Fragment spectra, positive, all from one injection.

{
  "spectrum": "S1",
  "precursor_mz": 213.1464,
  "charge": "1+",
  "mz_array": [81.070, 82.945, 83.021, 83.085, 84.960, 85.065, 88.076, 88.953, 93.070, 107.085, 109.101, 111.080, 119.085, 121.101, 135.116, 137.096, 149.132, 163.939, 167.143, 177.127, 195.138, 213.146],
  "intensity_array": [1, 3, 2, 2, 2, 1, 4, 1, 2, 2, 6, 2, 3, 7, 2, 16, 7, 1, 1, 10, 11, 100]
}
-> Fragments with one fitting formula: 149.132 C11H17+, 135.116 C10H15+, 83.085 C6H11+. Formula: undetermined. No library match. Retention time: 3.4 min.

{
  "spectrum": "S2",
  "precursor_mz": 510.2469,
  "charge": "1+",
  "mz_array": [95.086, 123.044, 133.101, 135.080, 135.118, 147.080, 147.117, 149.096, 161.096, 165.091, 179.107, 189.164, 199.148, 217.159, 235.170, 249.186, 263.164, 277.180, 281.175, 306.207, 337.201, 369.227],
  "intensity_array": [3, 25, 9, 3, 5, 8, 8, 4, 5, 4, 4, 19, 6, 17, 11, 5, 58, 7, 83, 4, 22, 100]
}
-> Precursor loses C2H8NO4P to 369.227. Fragments with one fitting formula: 147.117 C11H15+, 135.118 C10H15+, 133.101 C10H13+. Tentative formulas, best first: C22H41NO10P+, score 0.29; C29H36NO7+, score 0.15. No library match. Retention time: 3.5 min.

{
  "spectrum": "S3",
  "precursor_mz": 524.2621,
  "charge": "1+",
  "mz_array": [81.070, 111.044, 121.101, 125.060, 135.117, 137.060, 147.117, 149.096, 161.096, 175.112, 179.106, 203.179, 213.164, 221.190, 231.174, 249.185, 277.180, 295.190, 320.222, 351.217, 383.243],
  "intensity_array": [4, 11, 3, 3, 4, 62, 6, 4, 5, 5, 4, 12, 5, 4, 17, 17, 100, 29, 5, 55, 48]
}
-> Precursor loses C2H8NO4P to 383.243. Best ion formula, uncertain: C23H43NO10P+. This ion alone may not settle the call. Confidence 0.89. Retention time: 3.6 min.

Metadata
Species: Tunicata
Acquired on: 6545 Q-TOF LC/MS
Preparation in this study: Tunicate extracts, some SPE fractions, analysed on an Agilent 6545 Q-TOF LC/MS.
Method: Agilent 6545 Q-TOF LC/MS
Material: tunicate
Study: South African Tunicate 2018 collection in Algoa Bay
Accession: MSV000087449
